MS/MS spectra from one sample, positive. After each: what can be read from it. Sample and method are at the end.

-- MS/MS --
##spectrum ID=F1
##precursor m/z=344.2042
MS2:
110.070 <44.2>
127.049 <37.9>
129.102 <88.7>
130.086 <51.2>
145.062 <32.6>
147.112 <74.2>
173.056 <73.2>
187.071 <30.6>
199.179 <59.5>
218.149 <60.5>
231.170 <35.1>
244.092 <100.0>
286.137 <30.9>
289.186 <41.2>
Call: By mass alone: 147.112 C6H15N2O2+, 127.049 C5H7N2O2+. No formula scored well. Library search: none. tR 63 s.

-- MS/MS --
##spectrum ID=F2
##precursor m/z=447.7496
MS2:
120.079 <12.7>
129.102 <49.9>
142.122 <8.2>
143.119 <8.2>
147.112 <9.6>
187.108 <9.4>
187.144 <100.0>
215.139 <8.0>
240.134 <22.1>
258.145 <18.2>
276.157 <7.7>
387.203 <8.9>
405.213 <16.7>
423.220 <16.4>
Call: By mass alone: 147.112 C6H15N2O2+. No formula scored well. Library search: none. tR 64 s.

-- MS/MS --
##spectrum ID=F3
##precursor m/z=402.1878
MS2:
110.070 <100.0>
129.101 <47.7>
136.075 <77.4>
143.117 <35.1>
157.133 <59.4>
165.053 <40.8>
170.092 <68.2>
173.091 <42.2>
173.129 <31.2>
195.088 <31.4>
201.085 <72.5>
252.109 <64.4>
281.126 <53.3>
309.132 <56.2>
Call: By mass alone: 173.091 C7H13N2O3+, 110.070 C5H8N3+. No formula scored well. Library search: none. tR 65 s.

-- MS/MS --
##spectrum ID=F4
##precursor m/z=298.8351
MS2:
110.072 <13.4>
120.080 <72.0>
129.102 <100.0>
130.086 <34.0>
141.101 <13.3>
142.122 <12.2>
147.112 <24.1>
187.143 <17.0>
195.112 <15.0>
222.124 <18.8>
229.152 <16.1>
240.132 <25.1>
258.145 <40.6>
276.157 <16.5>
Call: No formula scored well. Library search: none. tR 66 s.

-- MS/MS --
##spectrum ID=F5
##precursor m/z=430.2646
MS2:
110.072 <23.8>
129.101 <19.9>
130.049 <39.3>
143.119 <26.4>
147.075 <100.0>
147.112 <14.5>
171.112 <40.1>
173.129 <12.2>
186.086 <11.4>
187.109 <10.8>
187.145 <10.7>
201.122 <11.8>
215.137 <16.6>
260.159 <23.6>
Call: By mass alone: 147.112 C6H15N2O2+, 147.075 C5H11N2O3+, 130.049 C5H8NO3+. No formula scored well. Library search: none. tR 67 s.

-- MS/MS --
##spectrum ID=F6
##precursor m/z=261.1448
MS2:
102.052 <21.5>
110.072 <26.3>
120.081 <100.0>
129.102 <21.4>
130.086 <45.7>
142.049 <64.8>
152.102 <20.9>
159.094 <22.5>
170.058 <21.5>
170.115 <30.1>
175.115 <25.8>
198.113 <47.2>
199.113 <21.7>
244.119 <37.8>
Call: The ion is C11H21N2O5+. This scan alone may not settle the call. tR 68 s.

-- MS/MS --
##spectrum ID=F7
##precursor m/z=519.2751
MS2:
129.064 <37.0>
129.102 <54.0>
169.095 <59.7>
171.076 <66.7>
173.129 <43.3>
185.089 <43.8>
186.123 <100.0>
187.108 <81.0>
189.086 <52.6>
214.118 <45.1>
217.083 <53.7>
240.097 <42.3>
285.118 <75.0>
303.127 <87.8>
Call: By mass alone: 171.076 C7H11N2O3+. No formula scored well. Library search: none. tR 70 s.

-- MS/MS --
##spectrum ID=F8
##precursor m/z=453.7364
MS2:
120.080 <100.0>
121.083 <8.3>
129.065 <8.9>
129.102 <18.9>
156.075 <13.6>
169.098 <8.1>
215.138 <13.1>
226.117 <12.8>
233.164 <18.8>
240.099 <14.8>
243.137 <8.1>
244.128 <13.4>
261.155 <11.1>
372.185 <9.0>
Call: No formula scored well. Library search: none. tR 71 s.

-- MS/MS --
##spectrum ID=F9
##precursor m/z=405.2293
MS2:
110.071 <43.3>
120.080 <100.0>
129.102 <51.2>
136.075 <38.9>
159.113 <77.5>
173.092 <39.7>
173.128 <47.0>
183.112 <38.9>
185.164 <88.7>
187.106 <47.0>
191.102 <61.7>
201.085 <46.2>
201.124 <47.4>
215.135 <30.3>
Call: By mass alone: 110.071 C5H8N3+. No formula scored well. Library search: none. tR 73 s.

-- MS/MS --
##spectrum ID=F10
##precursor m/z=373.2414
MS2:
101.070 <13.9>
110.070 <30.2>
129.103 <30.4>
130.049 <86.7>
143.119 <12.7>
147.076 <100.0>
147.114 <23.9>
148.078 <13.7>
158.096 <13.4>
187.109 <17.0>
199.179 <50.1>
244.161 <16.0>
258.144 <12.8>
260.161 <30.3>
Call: By mass alone: 158.096 C11H12N+, 130.049 C5H8NO3+, 110.070 C5H8N3+, 101.070 C4H9N2O+. No formula scored well. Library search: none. tR 74 s.

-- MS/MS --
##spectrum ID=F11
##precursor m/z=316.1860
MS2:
110.068 <35.2>
120.080 <36.7>
129.102 <24.9>
130.086 <19.0> "C6H12NO2+"
144.087 <19.0>
147.112 <20.7> "C6H15N2O2+"
156.076 <29.1> "C6H10N3O2+"
157.097 <75.2> "C7H13N2O2+"
158.097 <17.6>
175.116 <22.3>
185.090 <18.9> "C8H13N2O3+"
197.129 <19.9> "C10H17N2O2+"
229.154 <100.0> "C11H21N2O3+ (loss of C3H5NO2)"
230.159 <21.8>
Call: Ion C14H26N3O5+, likely [M+H]+ of C14H25N3O5; structure open. tR 74 s.
Structure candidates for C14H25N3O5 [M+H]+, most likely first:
- 0.30 Ser-Pro-Leu, CC(C)CC(NC(=O)C1CCCN1C(=O)C(N)CO)C(=O)O
- 0.12 Ser-Pro-Ile, CCC(C)C(NC(=O)C1CCCN1C(=O)C(N)CO)C(=O)O
- 0.04 COC(=O)C(NC(=O)C1CCCN1C(=O)C(N)CO)C(C)C (in silico)
- 0.54 other

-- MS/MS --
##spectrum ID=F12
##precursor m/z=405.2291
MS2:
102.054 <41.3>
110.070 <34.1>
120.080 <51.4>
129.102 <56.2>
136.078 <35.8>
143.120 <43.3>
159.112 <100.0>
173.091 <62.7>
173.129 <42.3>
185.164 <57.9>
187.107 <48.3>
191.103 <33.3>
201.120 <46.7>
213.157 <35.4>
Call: By mass alone: 102.054 C4H8NO2+. No formula scored well. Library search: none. tR 75 s.

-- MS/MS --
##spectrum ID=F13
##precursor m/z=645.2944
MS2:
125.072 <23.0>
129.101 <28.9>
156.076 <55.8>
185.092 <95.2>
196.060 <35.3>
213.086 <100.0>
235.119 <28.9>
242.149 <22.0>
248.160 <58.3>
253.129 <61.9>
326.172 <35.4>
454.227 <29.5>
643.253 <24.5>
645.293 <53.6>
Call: By mass alone: 156.076 C6H10N3O2+. No formula scored well. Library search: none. tR 78 s.

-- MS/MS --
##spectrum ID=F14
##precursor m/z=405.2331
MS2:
128.107 <4.0> "C7H14NO+"
129.102 <4.3>
173.128 <100.0> "C8H17N2O2+"
174.131 <9.1>
175.118 <3.1>
185.165 <4.6> "C10H21N2O+"
187.107 <4.2> "C8H15N2O3+"
201.123 <28.8> "C9H17N2O3+"
202.126 <4.2>
205.118 <10.9> "C8H17N2O4+"
Call: Tentatively CC(C)CC(NC(=O)C(NC(=O)C(N)CO)C(C)C)C(=O)NC(CO)C(=O)O or a related isomer (C17H32N4O7, [M+H]+). Class: Polypeptides. tR 79 s.

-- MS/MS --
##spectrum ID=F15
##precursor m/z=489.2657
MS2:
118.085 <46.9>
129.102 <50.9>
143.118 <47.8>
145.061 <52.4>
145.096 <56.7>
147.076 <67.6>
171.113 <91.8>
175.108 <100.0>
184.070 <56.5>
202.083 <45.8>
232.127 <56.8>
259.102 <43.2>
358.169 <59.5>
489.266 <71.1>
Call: By mass alone: 147.076 C5H11N2O3+, 143.118 C7H15N2O+. No formula scored well. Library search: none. tR 79 s.

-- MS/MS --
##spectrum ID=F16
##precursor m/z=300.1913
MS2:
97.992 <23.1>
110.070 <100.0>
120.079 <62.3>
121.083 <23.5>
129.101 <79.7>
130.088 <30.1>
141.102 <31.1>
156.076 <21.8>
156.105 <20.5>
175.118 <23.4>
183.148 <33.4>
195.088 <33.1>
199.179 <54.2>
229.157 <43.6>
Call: By mass alone: 156.076 C6H10N3O2+, 141.102 C7H13N2O+. No formula scored well. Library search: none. tR 80 s.

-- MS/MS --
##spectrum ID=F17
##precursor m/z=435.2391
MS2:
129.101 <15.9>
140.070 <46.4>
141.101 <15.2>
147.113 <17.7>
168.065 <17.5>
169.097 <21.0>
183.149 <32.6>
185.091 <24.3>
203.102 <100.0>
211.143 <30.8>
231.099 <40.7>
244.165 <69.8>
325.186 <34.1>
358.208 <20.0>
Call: Reads as magnesium adduct ion (MgC15H38N3O8Na+). tR 82 s.

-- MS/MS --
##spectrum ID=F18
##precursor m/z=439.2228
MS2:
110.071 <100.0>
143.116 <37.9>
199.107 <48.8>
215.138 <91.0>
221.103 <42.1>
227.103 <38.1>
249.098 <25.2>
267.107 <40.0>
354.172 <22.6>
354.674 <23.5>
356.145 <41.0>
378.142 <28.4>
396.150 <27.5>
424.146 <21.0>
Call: By mass alone: 110.071 C5H8N3+. No formula scored well. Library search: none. tR 82 s.

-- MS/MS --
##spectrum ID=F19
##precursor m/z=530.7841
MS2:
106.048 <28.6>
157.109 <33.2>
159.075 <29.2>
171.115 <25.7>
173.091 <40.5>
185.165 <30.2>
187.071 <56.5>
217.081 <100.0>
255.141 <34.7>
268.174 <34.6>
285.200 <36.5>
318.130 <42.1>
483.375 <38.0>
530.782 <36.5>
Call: By mass alone: 173.091 C7H13N2O3+. No formula scored well. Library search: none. tR 82 s.

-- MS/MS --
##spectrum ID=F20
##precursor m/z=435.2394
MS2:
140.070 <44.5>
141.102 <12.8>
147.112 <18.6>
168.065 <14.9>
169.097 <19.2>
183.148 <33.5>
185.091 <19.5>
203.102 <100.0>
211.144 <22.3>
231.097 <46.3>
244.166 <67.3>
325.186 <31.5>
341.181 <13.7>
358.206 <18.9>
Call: Reads as magnesium adduct ion (MgC15H38N3O8Na+). tR 83 s.

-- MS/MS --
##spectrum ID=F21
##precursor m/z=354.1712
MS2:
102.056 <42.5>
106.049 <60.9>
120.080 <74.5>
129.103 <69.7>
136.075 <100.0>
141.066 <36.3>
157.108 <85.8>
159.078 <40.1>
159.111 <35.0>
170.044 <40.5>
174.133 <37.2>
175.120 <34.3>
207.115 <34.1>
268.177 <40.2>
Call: By mass alone: 157.108 C6H13N4O+, 106.049 C3H8NO3+. No formula scored well. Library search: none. tR 84 s.

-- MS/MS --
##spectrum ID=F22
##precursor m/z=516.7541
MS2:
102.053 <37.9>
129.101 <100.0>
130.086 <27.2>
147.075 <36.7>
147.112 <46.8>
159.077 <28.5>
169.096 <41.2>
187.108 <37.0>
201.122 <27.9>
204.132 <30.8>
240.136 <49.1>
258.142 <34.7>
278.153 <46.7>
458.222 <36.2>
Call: By mass alone: 147.112 C6H15N2O2+, 147.075 C5H11N2O3+. No formula scored well. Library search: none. tR 85 s.

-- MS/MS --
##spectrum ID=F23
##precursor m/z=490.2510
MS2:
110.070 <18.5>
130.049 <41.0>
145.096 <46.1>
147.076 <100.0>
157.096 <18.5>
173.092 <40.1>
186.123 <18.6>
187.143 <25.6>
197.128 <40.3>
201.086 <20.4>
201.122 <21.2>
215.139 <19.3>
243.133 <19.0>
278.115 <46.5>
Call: By mass alone: 147.076 C5H11N2O3+, 145.096 C6H13N2O2+, 130.049 C5H8NO3+, 110.070 C5H8N3+. No formula scored well. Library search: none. tR 86 s.

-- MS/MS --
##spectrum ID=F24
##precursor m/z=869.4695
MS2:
226.152 <5.2>
244.165 <13.2> "C11H22N3O3+"
297.189 <5.7>
302.135 <9.3>
325.188 <21.0>
341.179 <10.0>
358.209 <9.2>
512.267 <5.1>
551.314 <6.0>
568.346 <10.4>
626.310 <8.9>
639.386 <5.0>
640.390 <4.6>
869.468 <100.0> "C38H65N10O13+ precursor"
Call: Tentative composition C38H65N10O13+. tR 86 s.
Structure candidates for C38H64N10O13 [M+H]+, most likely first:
- 0.40 CC(C)CC(NC(=O)C1CCCN1C(=O)C(C)NC(=O)C(CCC(=O)O)NC(=O)C(N)C(C)O)C(=O)NC(CC(N)=O)C(=O)N1CCCC1C(=O)NC(CCCCN)C(=O)O
- 0.60 other

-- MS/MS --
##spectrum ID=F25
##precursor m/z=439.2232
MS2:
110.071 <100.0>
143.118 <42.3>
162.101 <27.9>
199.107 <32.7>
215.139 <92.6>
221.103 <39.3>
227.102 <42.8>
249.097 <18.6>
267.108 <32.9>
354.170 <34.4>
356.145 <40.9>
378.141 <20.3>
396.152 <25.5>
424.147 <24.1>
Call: No formula scored well. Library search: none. tR 88 s.

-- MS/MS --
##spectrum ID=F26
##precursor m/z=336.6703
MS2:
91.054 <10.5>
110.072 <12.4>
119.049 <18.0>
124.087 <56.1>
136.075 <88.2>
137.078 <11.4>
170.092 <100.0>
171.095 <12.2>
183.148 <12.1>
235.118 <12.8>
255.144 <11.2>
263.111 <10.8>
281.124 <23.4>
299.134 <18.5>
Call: By mass alone: 91.054 C7H7+. No formula scored well. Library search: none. tR 88 s.

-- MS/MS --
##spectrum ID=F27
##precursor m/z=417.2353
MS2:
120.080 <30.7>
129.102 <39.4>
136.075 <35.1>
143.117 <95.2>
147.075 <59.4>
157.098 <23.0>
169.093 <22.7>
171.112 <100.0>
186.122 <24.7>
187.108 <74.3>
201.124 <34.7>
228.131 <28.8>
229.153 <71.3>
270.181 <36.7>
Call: No formula scored well. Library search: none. tR 89 s.

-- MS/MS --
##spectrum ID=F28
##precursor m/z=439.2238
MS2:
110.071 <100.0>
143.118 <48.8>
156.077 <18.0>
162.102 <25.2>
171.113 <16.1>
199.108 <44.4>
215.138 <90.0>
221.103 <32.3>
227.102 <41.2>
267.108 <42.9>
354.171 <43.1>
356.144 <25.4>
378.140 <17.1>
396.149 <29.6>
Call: By mass alone: 162.102 C9H12N3+, 110.071 C5H8N3+. No formula scored well. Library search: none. tR 90 s.

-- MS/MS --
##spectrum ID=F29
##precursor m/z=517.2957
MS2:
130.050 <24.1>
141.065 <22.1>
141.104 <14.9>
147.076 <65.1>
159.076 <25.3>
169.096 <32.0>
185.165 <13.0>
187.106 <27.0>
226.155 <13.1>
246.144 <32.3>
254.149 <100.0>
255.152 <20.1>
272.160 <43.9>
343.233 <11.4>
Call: By mass alone: 147.076 C5H11N2O3+, 141.065 C6H9N2O2+, 130.050 C5H8NO3+. No formula scored well. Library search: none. tR 91 s.

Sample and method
Species: Mus musculus
Mass spectrometer: maXis
Preparation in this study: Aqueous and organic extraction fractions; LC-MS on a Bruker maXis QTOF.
Extract: aqueous
Data set: Mouse dataset
Tags: Mouse
